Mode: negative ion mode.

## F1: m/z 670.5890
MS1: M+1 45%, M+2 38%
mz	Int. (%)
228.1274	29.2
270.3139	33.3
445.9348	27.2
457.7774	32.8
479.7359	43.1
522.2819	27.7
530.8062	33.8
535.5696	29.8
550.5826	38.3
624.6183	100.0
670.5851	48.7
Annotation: Reads as inorganic or metal-containing ion. Estimated probability 0.65. Eluted at 613 s. CE 35.

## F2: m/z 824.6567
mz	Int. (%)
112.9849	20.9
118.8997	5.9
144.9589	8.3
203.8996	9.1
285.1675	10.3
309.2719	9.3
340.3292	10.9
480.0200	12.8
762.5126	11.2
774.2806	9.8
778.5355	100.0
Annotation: Tentative composition C46H91NNaO9-. Another ion of the same compound would help confirm this. Much of the strong signal is not assigned to this ion. The spectrum may be mixed. Eluted at 624 s. CE 35.

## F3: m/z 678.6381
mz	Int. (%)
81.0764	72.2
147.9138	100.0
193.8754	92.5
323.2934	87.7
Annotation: Ion formula C43H84NO4-; adduct and structure open. Another ion of the same compound would help confirm this. The spectrum may be mixed. Eluted at 631 s. CE 35.

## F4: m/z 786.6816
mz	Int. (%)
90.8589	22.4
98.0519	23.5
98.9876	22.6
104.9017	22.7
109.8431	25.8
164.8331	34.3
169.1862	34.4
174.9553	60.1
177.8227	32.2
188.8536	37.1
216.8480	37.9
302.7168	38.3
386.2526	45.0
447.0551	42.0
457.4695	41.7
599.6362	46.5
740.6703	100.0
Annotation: Ion formula C46H92NO8-; adduct and structure open. A better scan would help confirm this. Much of the strong signal is not assigned to this ion. The spectrum may be mixed. Eluted at 612 s. CE 35.

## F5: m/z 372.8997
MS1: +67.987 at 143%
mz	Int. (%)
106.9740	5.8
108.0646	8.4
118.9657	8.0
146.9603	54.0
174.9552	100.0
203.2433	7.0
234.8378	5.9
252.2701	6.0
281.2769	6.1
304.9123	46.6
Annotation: Reads as inorganic or metal-containing ion. Estimated probability 0.80. Eluted at 603 s. CE 35.

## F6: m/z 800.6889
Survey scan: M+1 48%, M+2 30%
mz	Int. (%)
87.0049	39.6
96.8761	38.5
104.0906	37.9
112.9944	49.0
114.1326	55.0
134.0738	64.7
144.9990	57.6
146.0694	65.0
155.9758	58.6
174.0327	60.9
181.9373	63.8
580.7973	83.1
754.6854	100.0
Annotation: Tentative composition C47H94NO8-. A better scan would help confirm this. Much of the strong signal is not assigned to this ion. Eluted at 633 s. CE 35.

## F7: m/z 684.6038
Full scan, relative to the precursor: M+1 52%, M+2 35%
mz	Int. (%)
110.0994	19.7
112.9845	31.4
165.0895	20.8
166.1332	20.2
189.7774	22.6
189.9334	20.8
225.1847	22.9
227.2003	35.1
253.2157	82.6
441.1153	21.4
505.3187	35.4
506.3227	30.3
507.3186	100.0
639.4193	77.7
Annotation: Tentative composition C42H83ClNO3-. Another ion of the same compound would help confirm this. Much of the strong signal is not assigned to this ion. Eluted at 626 s. CE 35.

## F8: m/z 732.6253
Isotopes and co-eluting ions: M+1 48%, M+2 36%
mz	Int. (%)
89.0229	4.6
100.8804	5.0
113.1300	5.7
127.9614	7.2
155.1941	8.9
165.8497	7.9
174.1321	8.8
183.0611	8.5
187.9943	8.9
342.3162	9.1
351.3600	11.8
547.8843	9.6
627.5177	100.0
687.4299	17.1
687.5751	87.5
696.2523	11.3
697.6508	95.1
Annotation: Ion formula C43H87ClNO5-; adduct and structure open. A better scan would help confirm this. Eluted at 613 s. CE 35.

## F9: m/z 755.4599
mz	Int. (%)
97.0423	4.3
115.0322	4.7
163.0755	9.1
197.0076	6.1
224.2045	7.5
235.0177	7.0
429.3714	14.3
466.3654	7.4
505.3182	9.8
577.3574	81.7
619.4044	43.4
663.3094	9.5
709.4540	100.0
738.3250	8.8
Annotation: Mass differences fit CH2O2 to 709.4540. Formula candidates: C40H67O13- (score 0.62, explains 77%); C37H73O11P2- (score 0.22, explains 84%). If C40H67O13-: fragment formulas: 709.4540 C39H65O11-, 619.4044 C32H59O11-, 577.3574 C29H53O11-, 505.3182 C29H45O7-, 429.3714 C29H49O2-, 197.0076 C8H5O6-, 163.0755 C10H11O2-. The spectrum may be mixed. Eluted at 625 s. CE 35.

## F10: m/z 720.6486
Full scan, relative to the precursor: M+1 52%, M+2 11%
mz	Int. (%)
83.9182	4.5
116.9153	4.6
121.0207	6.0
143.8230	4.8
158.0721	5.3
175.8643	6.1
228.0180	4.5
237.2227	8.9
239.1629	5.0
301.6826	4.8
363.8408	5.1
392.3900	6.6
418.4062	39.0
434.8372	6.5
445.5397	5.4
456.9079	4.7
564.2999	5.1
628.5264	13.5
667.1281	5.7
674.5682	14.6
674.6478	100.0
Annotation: Probably Cer 44:2;O2, C44H85NO3, as [M+HCOO]-. Estimated probability 0.88. Eluted at 625 s. CE 35.
Fragment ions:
  674.6478: C44H84NO3- (loss of CH2O2)
  418.4062: C28H52NO-
  392.3900: C26H50NO-
  239.1629: C14H23O3-
  237.2227: C16H29O-

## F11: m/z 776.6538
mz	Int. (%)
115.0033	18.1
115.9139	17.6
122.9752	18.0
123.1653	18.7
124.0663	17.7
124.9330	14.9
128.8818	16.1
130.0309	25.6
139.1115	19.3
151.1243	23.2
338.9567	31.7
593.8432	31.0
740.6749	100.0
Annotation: Mass differences fit HCl to 740.6749. Eluted at 615 s. CE 35.

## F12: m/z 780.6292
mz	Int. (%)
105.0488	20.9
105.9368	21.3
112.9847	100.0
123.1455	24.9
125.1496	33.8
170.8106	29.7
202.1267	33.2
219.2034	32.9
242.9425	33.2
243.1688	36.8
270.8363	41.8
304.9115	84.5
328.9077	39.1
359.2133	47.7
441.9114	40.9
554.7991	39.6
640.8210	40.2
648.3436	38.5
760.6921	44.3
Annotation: Ion formula C44H87NNaO8-; adduct and structure open. Another ion of the same compound would help confirm this. Much of the strong signal is not assigned to this ion. The spectrum may be mixed. Eluted at 612 s. CE 35.

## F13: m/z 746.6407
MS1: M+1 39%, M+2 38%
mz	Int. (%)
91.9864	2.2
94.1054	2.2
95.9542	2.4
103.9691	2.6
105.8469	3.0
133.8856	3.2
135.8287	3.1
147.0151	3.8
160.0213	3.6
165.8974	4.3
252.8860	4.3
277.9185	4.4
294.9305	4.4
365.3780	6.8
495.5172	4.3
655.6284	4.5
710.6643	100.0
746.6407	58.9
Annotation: Lipid Cer 44:0;O4 (C44H89NO5, [M+Cl]-); chains and positions are not fixed. A better scan would help confirm this. Estimated probability 0.91. Eluted at 628 s. CE 35.
Fragment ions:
  746.6407: precursor
  710.6643: C44H88NO5- (loss of HCl)
  655.6284: C41H83O5- (loss of C3H6ClN)
  495.5172: C33H67O2-
  365.3780: C25H49O-

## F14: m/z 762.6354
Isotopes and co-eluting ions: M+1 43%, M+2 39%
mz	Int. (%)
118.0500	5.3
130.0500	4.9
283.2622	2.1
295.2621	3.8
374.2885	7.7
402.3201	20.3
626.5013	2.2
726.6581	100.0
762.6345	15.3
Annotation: A weak lead: Cer 44:0;O5, C44H89NO6, [M+Cl]-. Estimated probability 0.64. Eluted at 598 s. CE 35.
Fragment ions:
  762.6345: precursor
  726.6581: C44H88NO6- (loss of HCl)
  402.3201: C22H44NO5-
  374.2885: C20H40NO5-
  130.0500: C5H8NO3-
  118.0500: C4H8NO3-

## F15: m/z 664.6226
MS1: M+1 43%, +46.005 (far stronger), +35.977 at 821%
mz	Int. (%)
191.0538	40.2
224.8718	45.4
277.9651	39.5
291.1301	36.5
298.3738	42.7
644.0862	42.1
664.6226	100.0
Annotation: Ion formula C42H82NO4-; adduct and structure open. Another ion of the same compound would help confirm this. Much of the strong signal is not assigned to this ion. Eluted at 612 s. CE 35.

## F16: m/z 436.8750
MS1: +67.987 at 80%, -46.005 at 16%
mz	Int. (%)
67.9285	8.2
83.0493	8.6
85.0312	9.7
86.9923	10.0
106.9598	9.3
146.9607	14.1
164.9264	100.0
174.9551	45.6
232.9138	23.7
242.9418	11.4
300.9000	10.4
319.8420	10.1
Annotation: Reads as inorganic or metal-containing ion. Estimated probability 0.80. Eluted at 604 s. CE 35.

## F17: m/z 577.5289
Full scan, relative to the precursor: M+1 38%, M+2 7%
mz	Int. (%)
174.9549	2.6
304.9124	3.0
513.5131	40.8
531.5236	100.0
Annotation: Reads as inorganic or metal-containing ion. Estimated probability 0.80. Eluted at 600 s. CE 35.

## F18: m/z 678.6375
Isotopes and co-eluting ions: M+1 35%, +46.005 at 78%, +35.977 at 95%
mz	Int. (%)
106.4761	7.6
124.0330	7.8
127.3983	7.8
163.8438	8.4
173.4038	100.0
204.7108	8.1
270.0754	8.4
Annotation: Ion formula C43H84NO4-; adduct and structure open. Another ion of the same compound would help confirm this. Much of the strong signal is not assigned to this ion. Eluted at 624 s. CE 35.

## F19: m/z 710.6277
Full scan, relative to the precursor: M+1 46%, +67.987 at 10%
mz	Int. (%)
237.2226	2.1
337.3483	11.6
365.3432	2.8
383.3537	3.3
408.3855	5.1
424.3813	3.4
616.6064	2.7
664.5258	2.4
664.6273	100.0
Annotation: Probably Cer 42:1;O3, C42H83NO4, as [M+HCOO]-. Estimated probability 0.77. Eluted at 612 s. CE 35.
Fragment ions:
  664.6273: C42H82NO4- (loss of CH2O2)
  408.3855: C26H50NO2-
  337.3483: C23H45O-

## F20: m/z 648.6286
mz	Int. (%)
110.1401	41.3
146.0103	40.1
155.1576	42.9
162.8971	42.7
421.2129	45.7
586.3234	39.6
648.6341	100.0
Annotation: Tentative composition C42H82NO3-. A better scan would help confirm this. Much of the strong signal is not assigned to this ion. The spectrum may be mixed. Eluted at 629 s. CE 35.

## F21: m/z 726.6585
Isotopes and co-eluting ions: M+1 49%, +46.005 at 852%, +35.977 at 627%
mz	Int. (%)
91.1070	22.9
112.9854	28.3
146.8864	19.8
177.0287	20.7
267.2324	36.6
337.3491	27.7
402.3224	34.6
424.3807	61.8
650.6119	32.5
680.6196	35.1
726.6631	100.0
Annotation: Probably Cer 44:0;O5, C44H89NO6, as [M-H]-. Another ion of the same compound would help confirm this. Estimated probability 0.75. Eluted at 601 s. CE 35.
Fragment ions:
  726.6631: precursor
  680.6196: C42H82NO5- (loss of C2H6O)
  650.6119: C41H80NO4- (loss of C3H8O2)
  424.3807: C26H50NO3-
  402.3224: C22H44NO5-
  337.3491: C23H45O-
  267.2324: C17H31O2-

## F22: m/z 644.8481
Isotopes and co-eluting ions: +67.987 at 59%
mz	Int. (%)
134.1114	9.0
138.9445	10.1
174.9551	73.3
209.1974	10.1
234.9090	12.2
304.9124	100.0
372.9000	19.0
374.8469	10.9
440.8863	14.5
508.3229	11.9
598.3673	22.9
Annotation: Reads as inorganic or metal-containing ion. Estimated probability 0.80. Eluted at 619 s. CE 35.

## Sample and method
Species: Homo sapiens
Acquired on: Obitrap ID-X Tribrid
Study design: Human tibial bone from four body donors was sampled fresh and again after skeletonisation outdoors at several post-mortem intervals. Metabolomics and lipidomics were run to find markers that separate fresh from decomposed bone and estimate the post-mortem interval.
Clinical group: deceased body donor
Decomposition stage: Skeletonised
Material: tibial bone
Method: HILIC, negative ESI, metabolomics
Time: 219 days post-mortem
Data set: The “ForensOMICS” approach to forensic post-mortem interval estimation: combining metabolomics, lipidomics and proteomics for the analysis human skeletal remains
